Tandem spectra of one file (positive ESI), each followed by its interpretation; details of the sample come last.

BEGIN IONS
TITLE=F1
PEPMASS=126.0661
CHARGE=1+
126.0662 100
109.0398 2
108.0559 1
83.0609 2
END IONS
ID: [M+H]+ of C5H7N3O; best candidate, uncertain: 5-methylcytosine, Cc1cnc(=O)[nH]c1N. Likely class: Diazines. (p = 0.52). Observed at 4.9 min. Energy setting: 30.
Peaks: 126.0662 = C5H8N3O+ (precursor); 109.0398 = C5H5N2O+ loss of NH3; 108.0559 = C5H6N3+ loss of H2O; 83.0609 = C4H7N2+ loss of HNCO
Chance of each structure for C5H7N3O [M+H]+: 52% 5-methylcytosine, Cc1cnc(=O)[nH]c1N; 4% 1-Methylcytosine, Cn1ccc(N)nc1=O; 44% something else

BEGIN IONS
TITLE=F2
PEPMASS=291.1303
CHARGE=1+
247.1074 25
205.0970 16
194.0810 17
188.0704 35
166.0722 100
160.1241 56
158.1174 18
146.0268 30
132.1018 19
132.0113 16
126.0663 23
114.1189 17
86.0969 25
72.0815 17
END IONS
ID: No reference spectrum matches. No confident formula. Fragments with one fitting formula: 126.0663 C5H8N3O+, 86.0969 C5H12N+, 72.0815 C4H10N+. Possible markers: 86.0969 (leucine or isoleucine immonium). Observed at 4.9 min. Energy setting: 30.

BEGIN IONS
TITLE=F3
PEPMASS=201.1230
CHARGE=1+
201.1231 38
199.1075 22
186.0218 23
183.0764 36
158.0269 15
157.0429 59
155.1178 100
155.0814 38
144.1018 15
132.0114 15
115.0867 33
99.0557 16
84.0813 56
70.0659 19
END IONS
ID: C9H17N2O3+; most likely C9H16N2O3 as [M+H]+. No structure assigned. Likely class: Carboxylic acids and derivatives. (p = 0.77). Observed at 4.6 min. Energy setting: 30.
Peaks: 201.1231 = C9H17N2O3+ (precursor); 155.1178 = C8H15N2O+ loss of CH2O2; 155.0814 = C7H11N2O2+ loss of C2H6O; 144.1018 = C7H14NO2+ loss of C2H3NO; 115.0867 = C5H11N2O+ loss of C4H6O2; 99.0557 = C4H7N2O+; 84.0813 = C5H10N+; 70.0659 = C4H8N+

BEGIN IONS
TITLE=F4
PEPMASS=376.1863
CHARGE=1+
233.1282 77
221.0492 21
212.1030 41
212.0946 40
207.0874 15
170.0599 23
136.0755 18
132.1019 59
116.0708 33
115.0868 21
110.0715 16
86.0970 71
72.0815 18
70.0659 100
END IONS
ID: Tentative composition C19H26N3O5+. (p = 0.62). Observed at 4.7 min. Energy setting: 30.
Peaks: 233.1282 = C13H17N2O2+; 212.1030 = C9H14N3O3+; 212.0946 = C13H12N2O+•; 170.0599 = C11H8NO+; 136.0755 = C8H10NO+; 132.1019 = C6H14NO2+; 116.0708 = C5H10NO2+; 115.0868 = C5H11N2O+; 110.0715 = C5H8N3+; 86.0970 = C5H12N+; 72.0815 = C4H10N+; 70.0659 = C4H8N+
Chance of each structure for C19H25N3O5 [M+H]+: 20% Pro-Tyr-Pro, O=C(NC(Cc1ccc(O)cc1)C(=O)N1CCCC1C(=O)O)C1CCCN1; 4% O=C(NC(Cc1cccc(O)c1)C(=O)N1CCCC1C(=O)O)C1CCCN1 (in silico); 4% O=C(NC(Cc1ccccc1O)C(=O)N1CCCC1C(=O)O)C1CCCN1 (in silico); 4% Tyr-Pro-Pro, NC(Cc1ccc(O)cc1)C(=O)N1CCCC1C(=O)N1CCCC1C(=O)O; 68% something else

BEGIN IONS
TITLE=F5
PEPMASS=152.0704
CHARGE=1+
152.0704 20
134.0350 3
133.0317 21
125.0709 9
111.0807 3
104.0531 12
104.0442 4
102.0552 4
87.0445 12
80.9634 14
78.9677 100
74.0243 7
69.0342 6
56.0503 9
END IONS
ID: The ion is C8H10NO2+. Much of the strong signal is not assigned to this ion. Observed at 4.7 min. Energy setting: 30.

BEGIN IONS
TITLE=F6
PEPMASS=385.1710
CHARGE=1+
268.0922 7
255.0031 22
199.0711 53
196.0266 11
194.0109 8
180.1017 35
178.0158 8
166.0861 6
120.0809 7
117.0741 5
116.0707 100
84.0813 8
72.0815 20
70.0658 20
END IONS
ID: Tentative composition C16H25N4O7+. (p = 0.59). Observed at 5.0 min. Energy setting: 30.
Peaks: 268.0922 = C11H14N3O5+; 199.0711 = C8H11N2O4+; 180.1017 = C10H14NO2+; 166.0861 = C9H12NO2+; 120.0809 = C8H10N+; 116.0707 = C5H10NO2+; 84.0813 = C5H10N+; 72.0815 = C4H10N+; 70.0658 = C4H8N+

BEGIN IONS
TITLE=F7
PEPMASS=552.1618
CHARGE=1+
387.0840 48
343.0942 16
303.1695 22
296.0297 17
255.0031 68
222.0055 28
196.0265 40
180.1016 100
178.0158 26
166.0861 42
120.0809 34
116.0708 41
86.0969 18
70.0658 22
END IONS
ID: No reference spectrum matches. No confident formula. Fragments with one fitting formula: 120.0809 C8H10N+, 116.0708 C5H10NO2+, 86.0969 C5H12N+, 70.0658 C4H8N+. Possible markers: 120.0809 (phenylalanine immonium), 86.0969 (leucine or isoleucine immonium), 70.0658 (proline immonium). Observed at 5.0 min. Energy setting: 30.

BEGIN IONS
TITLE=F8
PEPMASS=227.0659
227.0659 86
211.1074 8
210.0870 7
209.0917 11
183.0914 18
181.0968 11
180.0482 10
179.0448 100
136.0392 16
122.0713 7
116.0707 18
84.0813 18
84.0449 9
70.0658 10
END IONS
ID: [M+H]+ of C9H10N2O5; a weak lead is O=c1ccn2c(n1)OC1C(O)C(CO)OC12 or something close to it. (p = 0.62). Observed at 4.7 min. Energy setting: 30.
Peaks: 227.0659 = C9H11N2O5+ (precursor); 179.0448 = C8H7N2O3+ loss of CH4O2; 136.0392 = C7H6NO2+ loss of C2H5NO3; 84.0449 = C4H6NO+; 70.0658 = C4H8N+
Chance of each structure for C9H10N2O5 [M+H]+: 25% O=c1ccn2c(n1)OC1C(O)C(CO)OC12; 5% O=c1ccn2c(n1)OC1C(CO)OC2C1O; 70% something else

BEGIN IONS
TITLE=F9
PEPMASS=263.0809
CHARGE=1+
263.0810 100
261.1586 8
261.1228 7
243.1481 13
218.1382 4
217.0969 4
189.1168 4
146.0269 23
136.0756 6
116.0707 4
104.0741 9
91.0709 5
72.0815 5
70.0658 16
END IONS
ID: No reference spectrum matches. No confident formula. Fragments with one fitting formula: 116.0707 C5H10NO2+, 72.0815 C4H10N+, 70.0658 C4H8N+. Possible markers: 70.0658 (proline immonium). Observed at 4.9 min. Energy setting: 30.

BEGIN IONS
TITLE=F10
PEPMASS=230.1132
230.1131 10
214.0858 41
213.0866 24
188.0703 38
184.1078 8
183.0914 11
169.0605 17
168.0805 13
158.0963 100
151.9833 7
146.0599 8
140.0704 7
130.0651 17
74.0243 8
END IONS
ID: Tentative composition C9H16N3O4+. This scan alone may not settle the call. Much of the strong signal is not assigned to this ion. Observed at 4.8 min. Energy setting: 30.

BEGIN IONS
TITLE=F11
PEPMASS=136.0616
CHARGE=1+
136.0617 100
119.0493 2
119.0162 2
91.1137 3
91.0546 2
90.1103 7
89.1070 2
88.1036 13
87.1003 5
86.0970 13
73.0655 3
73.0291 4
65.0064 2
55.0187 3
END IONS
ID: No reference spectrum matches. No confident formula. Fragments with one fitting formula: 91.0546 C7H7+, 73.0655 C4H9O+, 73.0291 C3H5O2+. Observed at 4.7 min. Energy setting: 30.

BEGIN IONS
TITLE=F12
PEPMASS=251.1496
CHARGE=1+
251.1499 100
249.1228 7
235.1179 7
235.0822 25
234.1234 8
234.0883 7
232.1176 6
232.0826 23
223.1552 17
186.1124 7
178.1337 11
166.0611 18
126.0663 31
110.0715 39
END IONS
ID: Tentative composition C12H19N4O2+. (p = 0.65). Observed at 4.7 min. Energy setting: 30.
Peaks: 251.1499 = C12H19N4O2+ (precursor); 234.1234 = C12H16N3O2+ loss of NH3; 223.1552 = C11H19N4O+ loss of CO; 178.1337 = C10H16N3+ loss of C2H3NO2; 166.0611 = C7H8N3O2+ loss of C5H11N; 126.0663 = C5H8N3O+; 110.0715 = C5H8N3+

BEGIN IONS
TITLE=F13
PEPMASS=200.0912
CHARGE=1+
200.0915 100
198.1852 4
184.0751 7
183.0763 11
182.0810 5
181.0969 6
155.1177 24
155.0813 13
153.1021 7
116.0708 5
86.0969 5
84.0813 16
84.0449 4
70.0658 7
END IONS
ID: Tentative composition C9H14NO4+. Another ion of the same compound would help confirm this. Observed at 4.9 min. Energy setting: 30.

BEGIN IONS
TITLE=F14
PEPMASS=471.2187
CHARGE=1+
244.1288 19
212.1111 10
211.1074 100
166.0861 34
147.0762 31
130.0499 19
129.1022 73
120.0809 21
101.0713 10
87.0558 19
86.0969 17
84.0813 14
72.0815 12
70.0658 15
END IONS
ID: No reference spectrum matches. No confident formula. Fragments with one fitting formula: 147.0762 C5H11N2O3+, 130.0499 C5H8NO3+, 120.0809 C8H10N+, 101.0713 C4H9N2O+, 87.0558 C3H7N2O+, 86.0969 C5H12N+, 84.0813 C5H10N+, 72.0815 C4H10N+, 70.0658 C4H8N+. Possible markers: 120.0809 (phenylalanine immonium), 86.0969 (leucine or isoleucine immonium), 70.0658 (proline immonium). Observed at 4.9 min. Energy setting: 30.

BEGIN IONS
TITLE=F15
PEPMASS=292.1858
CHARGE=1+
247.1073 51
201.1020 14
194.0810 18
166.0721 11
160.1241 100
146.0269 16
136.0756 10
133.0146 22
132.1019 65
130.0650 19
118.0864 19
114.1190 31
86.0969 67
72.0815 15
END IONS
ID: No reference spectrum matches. Candidate ion formulas, none certain: C12H26N3O5+ (score 0.25, explains 61%). Fragments with one fitting formula: 130.0650 C9H8N+, 118.0864 C5H12NO2+, 86.0969 C5H12N+, 72.0815 C4H10N+. Possible markers: 130.0650 (indole methylene), 86.0969 (leucine or isoleucine immonium). Observed at 4.7 min. Energy setting: 30.

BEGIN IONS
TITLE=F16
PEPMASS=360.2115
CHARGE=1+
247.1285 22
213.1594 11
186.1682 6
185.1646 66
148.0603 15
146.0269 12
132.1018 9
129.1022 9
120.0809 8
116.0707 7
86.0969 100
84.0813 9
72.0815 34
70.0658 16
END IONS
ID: C16H30N3O6+; most likely C16H29N3O6 as [M+H]+. No structure assigned. Likely class: Polypeptides. This scan alone may not settle the call. (p = 0.90). Observed at 5.0 min. Energy setting: 30.
Peaks: 247.1285 = C10H19N2O5+; 213.1594 = C11H21N2O2+; 185.1646 = C10H21N2O+; 148.0603 = C5H10NO4+; 132.1018 = C6H14NO2+; 129.1022 = C6H13N2O+; 120.0809 = C8H10N+; 116.0707 = C5H10NO2+; 86.0969 = C5H12N+; 84.0813 = C5H10N+; 72.0815 = C4H10N+; 70.0658 = C4H8N+
Chance of each structure for C16H29N3O6 [M+H]+: 43% Ile-Val-Glu, CCC(C)C(N)C(=O)NC(C(=O)NC(CCC(=O)O)C(=O)O)C(C)C; 5% Leu-Val-Glu, CC(C)CC(N)C(=O)NC(C(=O)NC(CCC(=O)O)C(=O)O)C(C)C; 4% Val-Ile-Glu, CCC(C)C(NC(=O)C(N)C(C)C)C(=O)NC(CCC(=O)O)C(=O)O; 48% something else

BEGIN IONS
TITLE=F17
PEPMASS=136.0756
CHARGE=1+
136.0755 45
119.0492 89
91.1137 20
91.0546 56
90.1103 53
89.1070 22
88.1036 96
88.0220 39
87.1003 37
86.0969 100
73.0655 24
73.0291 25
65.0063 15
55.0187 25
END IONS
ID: The ion is C8H10NO+. Possibly formed in the source. Observed at 4.9 min. Energy setting: 30.

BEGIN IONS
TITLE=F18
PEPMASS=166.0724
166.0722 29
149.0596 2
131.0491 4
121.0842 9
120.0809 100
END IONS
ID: Tentative composition C6H8N5O+. Much of the strong signal is not assigned to this ion. The spectrum may be mixed. Observed at 4.7 min. Energy setting: 30.

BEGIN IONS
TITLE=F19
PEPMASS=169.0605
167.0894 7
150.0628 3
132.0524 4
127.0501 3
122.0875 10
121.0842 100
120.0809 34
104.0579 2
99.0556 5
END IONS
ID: The ion is C7H9N2O3+. This scan alone may not settle the call. Much of the strong signal is not assigned to this ion. Observed at 4.9 min. Energy setting: 30.

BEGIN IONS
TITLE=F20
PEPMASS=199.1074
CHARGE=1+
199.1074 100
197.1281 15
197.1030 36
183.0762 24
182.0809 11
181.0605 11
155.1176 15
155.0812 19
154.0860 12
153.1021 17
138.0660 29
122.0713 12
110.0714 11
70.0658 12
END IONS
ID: Tentative composition C9H15N2O3+. (p = 0.84). Observed at 4.9 min. Energy setting: 30.
Peaks: 199.1074 = C9H15N2O3+ (precursor); 183.0762 = C8H11N2O3+ loss of CH4; 182.0809 = C9H12NO3+ loss of NH3; 155.1176 = C8H15N2O+ loss of CO2; 155.0812 = C7H11N2O2+ loss of C2H4O; 154.0860 = C8H12NO2+ loss of CH3NO; 153.1021 = C8H13N2O+ loss of CH2O2; 70.0658 = C4H8N+

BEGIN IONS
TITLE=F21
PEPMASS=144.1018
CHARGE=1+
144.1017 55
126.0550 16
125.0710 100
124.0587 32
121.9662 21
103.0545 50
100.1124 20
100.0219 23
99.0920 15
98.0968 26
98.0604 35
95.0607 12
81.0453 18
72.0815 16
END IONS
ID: The ion is C7H14NO2+. Much of the strong signal is not assigned to this ion. The spectrum may be mixed. Observed at 4.8 min. Energy setting: 30.

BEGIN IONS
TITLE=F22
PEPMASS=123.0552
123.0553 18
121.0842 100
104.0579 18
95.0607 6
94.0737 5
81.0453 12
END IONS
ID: Tentative composition C6H7N2O+. Much of the strong signal is not assigned to this ion. Observed at 5.0 min. Energy setting: 30.

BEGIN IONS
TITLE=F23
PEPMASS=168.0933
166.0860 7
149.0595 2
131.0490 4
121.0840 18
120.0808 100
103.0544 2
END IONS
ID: [M+H]+ of C9H11NO2; best candidate, uncertain: Phenylalanine, NC(Cc1ccccc1)C(=O)O. What was isolated is the M+2 isotope of that ion. (p = 0.53). Observed at 4.9 min. Energy setting: 30.

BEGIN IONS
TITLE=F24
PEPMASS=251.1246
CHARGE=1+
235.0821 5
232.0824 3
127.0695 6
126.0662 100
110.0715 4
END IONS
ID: [2M+H]+ of C5H7N3O; best candidate, uncertain: 5-methylcytosine, Cc1cnc(=O)[nH]c1N. Another ion of the same compound would help confirm this. (p = 0.59). Observed at 4.8 min. Energy setting: 30.
Peaks: 126.0662 = C5H8N3O+; 110.0715 = C5H8N3+

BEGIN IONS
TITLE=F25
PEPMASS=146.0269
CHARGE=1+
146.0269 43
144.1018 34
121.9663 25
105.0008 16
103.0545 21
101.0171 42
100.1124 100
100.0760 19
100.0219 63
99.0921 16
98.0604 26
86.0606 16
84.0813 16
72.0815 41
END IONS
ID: C5H8NO2S+; most likely C5H7NO2S as [M+H]+. No structure assigned. Much of the strong signal is not assigned to this ion. The spectrum may be mixed. Observed at 4.8 min. Energy setting: 30.

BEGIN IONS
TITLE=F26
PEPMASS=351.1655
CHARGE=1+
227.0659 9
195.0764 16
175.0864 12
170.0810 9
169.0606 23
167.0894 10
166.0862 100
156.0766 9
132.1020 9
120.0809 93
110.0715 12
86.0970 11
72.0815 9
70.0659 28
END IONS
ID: C16H23N4O5+; most likely C16H22N4O5 as [M+H]+. No structure assigned. This scan alone may not settle the call. (p = 0.71). Observed at 4.8 min. Energy setting: 30.
Peaks: 227.0659 = C9H11N2O5+; 195.0764 = C9H11N2O3+; 175.0864 = C10H11N2O+; 170.0810 = C8H12NO3+; 169.0606 = C7H9N2O3+; 166.0862 = C9H12NO2+; 156.0766 = C6H10N3O2+; 132.1020 = C6H14NO2+; 120.0809 = C8H10N+; 110.0715 = C5H8N3+; 86.0970 = C5H12N+; 72.0815 = C4H10N+; 70.0659 = C4H8N+

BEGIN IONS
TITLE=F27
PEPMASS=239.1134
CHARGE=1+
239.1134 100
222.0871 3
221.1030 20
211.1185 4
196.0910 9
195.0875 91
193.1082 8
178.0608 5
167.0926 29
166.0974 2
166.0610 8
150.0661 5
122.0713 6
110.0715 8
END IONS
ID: C10H15N4O3+; most likely C10H14N4O3 as [M+H]+. No structure assigned. Likely class: Carboxylic acids and derivatives. (p = 0.90). Observed at 4.7 min. Energy setting: 30.
Peaks: 239.1134 = C10H15N4O3+ (precursor); 221.1030 = C10H13N4O2+ loss of H2O; 211.1185 = C9H15N4O2+ loss of CO; 195.0875 = C8H11N4O2+ loss of C2H4O; 193.1082 = C9H13N4O+ loss of CH2O2; 178.0608 = C8H8N3O2+ loss of C2H7NO; 167.0926 = C7H11N4O+ loss of C3H4O2; 166.0610 = C7H8N3O2+ loss of C3H7NO; 150.0661 = C7H8N3O+ loss of C3H7NO2; 122.0713 = C6H8N3+; 110.0715 = C5H8N3+
Chance of each structure for C10H14N4O3 [M+H]+: 16% CC(O)C1NC(=O)C(Cc2cnc[nH]2)NC1=O (in silico); 84% something else

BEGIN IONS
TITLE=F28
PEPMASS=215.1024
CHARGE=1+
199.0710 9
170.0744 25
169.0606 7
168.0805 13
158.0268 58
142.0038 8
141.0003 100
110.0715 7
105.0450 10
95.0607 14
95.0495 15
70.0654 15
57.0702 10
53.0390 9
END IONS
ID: Tentative composition C9H15N2O4+. Another ion of the same compound would help confirm this. Much of the strong signal is not assigned to this ion. The spectrum may be mixed. Observed at 4.9 min. Energy setting: 30.

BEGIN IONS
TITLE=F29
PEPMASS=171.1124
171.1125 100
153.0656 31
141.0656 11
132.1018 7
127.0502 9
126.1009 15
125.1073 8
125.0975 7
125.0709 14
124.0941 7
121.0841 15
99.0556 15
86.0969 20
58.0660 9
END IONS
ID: C8H15N2O2+; most likely C8H14N2O2 as [M+H]+. No structure assigned. (p = 0.79) The spectrum may be mixed. Observed at 5.0 min. Energy setting: 30.
Peaks: 171.1125 = C8H15N2O2+ (precursor); 141.0656 = C6H9N2O2+ loss of C2H6; 132.1018 = C6H14NO2+ loss of C2HN; 127.0502 = C5H7N2O2+ loss of C3H8; 125.1073 = C7H13N2+ loss of CH2O2; 125.0709 = C6H9N2O+ loss of C2H6O; 99.0556 = C4H7N2O+ loss of C4H8O; 86.0969 = C5H12N+ loss of C3H3NO2; 58.0660 = C3H8N+

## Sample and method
Source: Mus musculus gut microbiota
MS platform: Thermo Q Exactive Orbitrap
Treatment: 13C-cellulose
Method: HILIC positive mode
Time: 24 h
Material: culture medium of fecal microbiota
Dose: 4 g/L
This injection: chromatography: HILIC; SeQuant ZIC-HILIC (150 x 2.1mm, 5um)
Project: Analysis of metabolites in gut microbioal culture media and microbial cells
